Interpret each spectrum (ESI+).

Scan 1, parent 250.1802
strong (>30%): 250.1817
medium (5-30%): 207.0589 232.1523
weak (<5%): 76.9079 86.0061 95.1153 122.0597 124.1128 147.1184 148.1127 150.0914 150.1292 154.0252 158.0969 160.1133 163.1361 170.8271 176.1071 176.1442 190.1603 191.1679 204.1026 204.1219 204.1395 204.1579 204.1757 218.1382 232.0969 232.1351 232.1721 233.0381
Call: Composition C15H24NO2+; not identified further. This scan alone may not settle the call. Retention 240 s.

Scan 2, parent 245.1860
strong (>30%): 86.0966 [C5H12N+ loss of C7H13NO3]
medium (5-30%): 227.1182 245.1859 [C12H25N2O3+ precursor]
weak (<5%): 132.1020 [C6H14NO2+ loss of C6H11NO]
Call: Tentatively Leucylleucine, CC(C)CC(N)C(=O)NC(CC(C)C)C(=O)O or a related isomer (C12H24N2O3, [M+H]+). Retention 221 s.
Candidates for C12H24N2O3 [M+H]+, with the chance of each: Leucylleucine, CC(C)CC(N)C(=O)NC(CC(C)C)C(=O)O: 0.52; H-Leu-Ile-OH, CCC(C)C(NC(=O)C(N)CC(C)C)C(=O)O: 0.07; H-Ile-Leu-OH, CCC(C)C(N)C(=O)NC(CC(C)C)C(=O)O: 0.04; something else: 0.37

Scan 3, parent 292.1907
strong (>30%): 292.1908 [C17H26NO3+ precursor]
medium (5-30%): 260.1395 274.1805 [C17H24NO2+ loss of H2O]
weak (<5%): 93.0697 [C7H9+ loss of C10H17NO3] 100.0759 [C5H10NO+ loss of C12H16O2] 108.0806 [C7H10N+ loss of C10H16O3] 109.0652 [C7H9O+ loss of C10H17NO2] 119.0859 [C9H11+ loss of C8H15NO3] 124.0758 [C7H10NO+ loss of C10H16O2] 133.1010 [C10H13+ loss of C7H13NO3] 145.0640 [C10H9O+ loss of C7H17NO2] 147.1173 [C11H15+ loss of C6H11NO3] 148.0614 174.1278 [C12H16N+ loss of C5H10O3] 175.1115 [C12H15O+ loss of C5H11NO2] 176.1067 [C11H14NO+ loss of C6H12O2] 176.1438 [C12H18N+ loss of C5H8O3] 190.1228 [C12H16NO+ loss of C5H10O2] 191.1302 [C12H17NO+•] 195.1017 [C11H15O3+ loss of C6H11N] 216.1213 228.1739 [C16H22N+ loss of CH2O2 + H2O] 230.1541 [C15H20NO+ loss of C2H6O2] 232.1342 [C14H18NO2+ loss of C3H8O] 232.1704 [C15H22NO+ loss of C2H4O2] 242.1286 243.1372 [C16H19O2+ loss of CH7NO] 248.1660 256.1318 260.1120 274.1105 274.1461
Call: C17H26NO3+; most likely C17H25NO3 as [M+H]+. No structure assigned. Retention 240 s.

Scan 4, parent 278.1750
strong (>30%): 278.1752 [C16H24NO3+ precursor]
medium (5-30%): 100.0757 [C5H10NO+ loss of C11H14O2] 260.1266
weak (<5%): 105.0698 [C8H9+ loss of C8H15NO3] 119.0861 [C9H11+ loss of C7H13NO3] 124.0758 [C7H10NO+ loss of C9H14O2] 133.1010 [C10H13+ loss of C6H11NO3] 161.0963 [C11H13O+ loss of C5H11NO2] 162.0910 [C10H12NO+ loss of C6H12O2] 163.1120 [C11H15O+ loss of C5H9NO2] 174.0920 [C11H12NO+ loss of C5H12O2] 176.0701 [C10H10NO2+ loss of C6H14O] 176.1065 [C11H14NO+ loss of C5H10O2] 176.1437 [C12H18N+ loss of C4H6O3] 181.0864 [C10H13O3+ loss of C6H11N] 190.1229 [C12H16NO+ loss of C4H8O2] 200.1078 [C13H14NO+ loss of C3H10O2] 204.1390 [C13H18NO+ loss of C3H6O2] 213.9234 214.1230 [C14H16NO+ loss of C2H8O2] 216.1739 [C15H22N+ loss of CH2O3] 218.0806 218.1176 [C13H16NO2+ loss of C3H8O] 232.1337 [C14H18NO2+ loss of C2H6O] 232.1696 [C15H22NO+ loss of CH2O2] 233.1288 234.1484 [C14H20NO2+ loss of C2H4O] 234.1873 237.1230 260.0919 260.1671 261.1245
Call: C16H24NO3+; most likely C16H23NO3 as [M+H]+. No structure assigned. Retention 220 s.

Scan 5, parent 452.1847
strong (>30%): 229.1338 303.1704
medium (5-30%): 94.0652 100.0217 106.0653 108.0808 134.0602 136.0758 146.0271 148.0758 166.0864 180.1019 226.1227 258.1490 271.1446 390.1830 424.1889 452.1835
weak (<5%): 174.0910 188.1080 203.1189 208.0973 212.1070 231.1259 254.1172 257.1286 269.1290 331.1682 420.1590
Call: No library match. Formula candidates: C21H30N3O6S+ (96% of fragment height). Top candidate: [M+H]+ of C21H29N3O6S. Assuming C21H30N3O6S+: peaks explained: 420.1590 C20H26N3O5S+, 303.1704 C17H23N2O3+, 271.1446 C16H19N2O2+, 258.1490 C16H20NO2+, 229.1338 C14H17N2O+, 208.0973 C11H14NO3+, 180.1019 C10H14NO2+, 174.0910 C11H12NO+, 166.0864 C9H12NO2+, 148.0758 C9H10NO+, 146.0271 C5H8NO2S+, 136.0758 C8H10NO+, 134.0602 C8H8NO+, 108.0808 C7H10N+, 106.0653 C7H8N+, 100.0217 C4H6NS+, 94.0652 C6H8N+. Retention 247 s.

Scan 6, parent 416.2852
strong (>30%): 89.0598 [C4H9O2+] 133.0860 [C6H13O3+] 177.1121 [C8H17O4+] 371.2275 [C16H35O9+ loss of C2H7N]
medium (5-30%): 283.1743
weak (<5%): 87.0444 327.2012 [C14H31O8+ loss of C4H11NO]
Call: C18H42NO9+; most likely C18H38O9 as [M+NH4]+. No structure assigned. Retention 219 s.
Candidates for C18H38O9 [M+NH4]+, with the chance of each: 3,6,9,12,15,18,21,24-octaoxahexacosan-1-ol, CCOCCOCCOCCOCCOCCOCCOCCOCCO: 0.41; something else: 0.59

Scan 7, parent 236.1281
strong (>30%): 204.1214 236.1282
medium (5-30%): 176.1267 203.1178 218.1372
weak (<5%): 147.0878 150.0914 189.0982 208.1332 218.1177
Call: Composition C13H18NO3+; not identified further. This scan alone may not settle the call. Much of the strong signal is not assigned to this ion. Retention 217 s.

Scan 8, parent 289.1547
strong (>30%): 257.1286 [C15H17N2O2+ loss of CH4O] 289.1549 [C16H21N2O3+ precursor]
medium (5-30%): 229.1339 [C14H17N2O+ loss of C2H4O2]
Call: [M+H]+ of C16H20N2O3; best candidate, uncertain: COC(=O)c1ccc(C)cc1C1=NC(C)(C(C)C)C(=O)N1. Retention 224 s.
Candidates for C16H20N2O3 [M+H]+, with the chance of each: COC(=O)c1ccc(C)cc1C1=NC(C)(C(C)C)C(=O)N1: 0.62; Imazamethabenz methyl (meta), COC(=O)c1cc(C)ccc1C1=NC(C)(C(C)C)C(=O)N1: 0.16; Rollipyrrole, C=CC1=C(C)C(=O)NC1(C=C1NC(=O)C(CC)=C1C)OC: 0.06; CCC1=C(C)C(=O)NC1=Cc1[nH]c(C)c(C(=O)OC)c1C: 0.04; something else: 0.12

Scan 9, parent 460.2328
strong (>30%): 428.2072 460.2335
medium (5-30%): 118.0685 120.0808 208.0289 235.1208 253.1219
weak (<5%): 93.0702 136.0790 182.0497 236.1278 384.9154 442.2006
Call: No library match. No formula scored well. Precursor loses CH4O to 428.2072. Fragments with one fitting formula: 120.0808 C8H10N+. Often a marker: 120.0808 (phenylalanine immonium); isomers are possible. Retention 254 s.

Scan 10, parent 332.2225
strong (>30%): 332.2224 [C20H30NO3+ precursor]
medium (5-30%): 86.0965 [C5H12N+] 124.1122 [C8H14N+] 314.2119 [C20H28NO2+ loss of H2O]
weak (<5%): 79.0544 [C6H7+] 81.0700 [C6H9+] 82.0654 97.0650 [C6H9O+] 107.0855 [C8H11+] 110.0602 [C6H8NO+] 132.1017 [C6H14NO2+] 134.0957 [C9H12N+ loss of C11H18O3] 143.9357 146.0962 [C10H12N+ loss of C10H18O3] 173.0966 [C12H13O+ loss of C8H17NO2] 173.1288 201.1235 219.1337 251.0932 251.1276 286.1514 286.2166 [C19H28NO+ loss of CH2O2] 291.1327 296.2017 [C20H26NO+ loss of 2 H2O] 297.1340 314.1438 314.1771 315.0989
Call: Composition C20H30NO3+; not identified further. This scan alone may not settle the call. Retention 251 s.

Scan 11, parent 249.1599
strong (>30%): 231.1493 [C14H19N2O+ loss of H2O] 249.1604 [C14H21N2O2+ precursor]
medium (5-30%): 110.0602 [C6H8NO+ loss of C8H13NO] 140.0708 [C7H10NO2+ loss of C7H11N] 203.1551 [C13H19N2+ loss of CH2O2] 231.1156
weak (<5%): 84.9600 143.9969 176.1067 [C11H14NO+ loss of C3H7NO] 188.1310 189.0899 201.1019 203.1190 204.1023 [C12H14NO2+ loss of C2H7N] 216.1262 217.1339 232.0954
Call: C14H21N2O2+; most likely C14H20N2O2 as [M+H]+. No structure assigned. Retention 248 s.

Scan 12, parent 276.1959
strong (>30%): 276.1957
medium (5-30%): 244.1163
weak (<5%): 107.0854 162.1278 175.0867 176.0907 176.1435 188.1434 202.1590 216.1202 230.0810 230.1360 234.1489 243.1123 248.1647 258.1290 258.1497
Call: Best ion formula, uncertain: C17H26NO2+. Another ion of the same compound would help confirm this. Retention 239 s.

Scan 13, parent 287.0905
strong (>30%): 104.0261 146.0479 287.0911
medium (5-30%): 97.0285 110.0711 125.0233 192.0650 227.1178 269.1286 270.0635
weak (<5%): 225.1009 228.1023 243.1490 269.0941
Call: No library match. Formula candidates: C11H16ClN4O3+ (62% of fragment height); C12H16KN4O2+ (56% of fragment height). Top candidate: [M+H]+ of C11H15ClN4O3. Assuming C11H16ClN4O3+: fragment formulas: 270.0635 C11H13ClN3O3+, 192.0650 C10H10NO3+, 146.0479 C5H9ClN3+, 110.0711 C5H8N3+, 104.0261 C4H7ClN+. Precursor loses NH3 to 270.0635. Retention 227 s.

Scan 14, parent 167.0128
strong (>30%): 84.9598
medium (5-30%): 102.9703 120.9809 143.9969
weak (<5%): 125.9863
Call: Likely inorganic or metal-containing ion. Retention 248 s.

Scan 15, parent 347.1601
strong (>30%): 315.1339 [C17H19N2O4+ loss of CH4O] 347.1606 [C18H23N2O5+ precursor]
medium (5-30%): 241.0975 [C14H13N2O2+ loss of C4H10O3] 242.1040 283.1075 [C16H15N2O3+ loss of C2H8O2] 329.1498 [C18H21N2O4+ loss of H2O]
weak (<5%): 255.1130 [C15H15N2O2+ loss of C3H8O3] 287.1400 [C16H19N2O3+ loss of C2H4O2] 329.1129
Call: Tentatively COc1cc(-c2nc3c(n2O)C(=O)CC(C)(C)C3)cc(OC)c1OC or a related isomer (C18H22N2O5, [M+H]+). Retention 229 s.

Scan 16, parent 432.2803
strong (>30%): 89.0598 [C4H9O2+ (piece *CCOCCO)] 133.0859 [C6H13O3+ (piece *CCOCCOCCO)]
medium (5-30%): 87.0441 [C4H7O2+] 177.1118 [C8H17O4+ (piece *CCOCCOCCOCCO)] 415.2561
weak (<5%): 92.0265 123.0801 221.1370 379.1382
Call: Likely Nonaethylene glycol, OCCOCCOCCOCCOCCOCCOCCOCCOCCO (C18H38O10, [M+NH4]+). Class: Organooxygen compounds. Retention 234 s.
Candidates for C18H38O10 [M+NH4]+, with the chance of each: Nonaethylene glycol, OCCOCCOCCOCCOCCOCCOCCOCCOCCO: 0.87; something else: 0.13

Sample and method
Source given for the study: environmental samples
Acquired on: Q Exactive
Material: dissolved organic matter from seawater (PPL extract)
Extract: solid phase extraction (PPL), methanol
Method: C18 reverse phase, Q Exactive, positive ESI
Setting: oxycline
Title: Lab ETNP 2017 and 2018
